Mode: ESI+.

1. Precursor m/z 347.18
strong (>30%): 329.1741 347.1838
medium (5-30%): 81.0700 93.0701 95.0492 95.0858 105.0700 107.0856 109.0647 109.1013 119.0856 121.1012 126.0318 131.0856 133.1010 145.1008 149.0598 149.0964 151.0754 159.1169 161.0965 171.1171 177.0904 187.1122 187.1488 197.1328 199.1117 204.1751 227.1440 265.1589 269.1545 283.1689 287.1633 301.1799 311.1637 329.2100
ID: Small ions: 171.1171 C13H15+, 159.1169 C12H15+, 149.0964 C10H13O+, 131.0856 C10H11+, 121.1012 C9H13+, 119.0856 C9H11+, 109.1013 C8H13+, 109.0647 C7H9O+, 107.0856 C8H11+, 105.0700 C8H9+, 95.0858 C7H11+, 95.0492 C6H7O+, 93.0701 C7H9+, 81.0700 C6H9+. Formula: undetermined. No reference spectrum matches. Retention time: 8.4 min.

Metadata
Source given for the study: environmental samples
Acquired on: Q Exactive
Latitude and longitude as deposited: 34.85 N, 121.41 W
Material: seawater dissolved organic matter
Method: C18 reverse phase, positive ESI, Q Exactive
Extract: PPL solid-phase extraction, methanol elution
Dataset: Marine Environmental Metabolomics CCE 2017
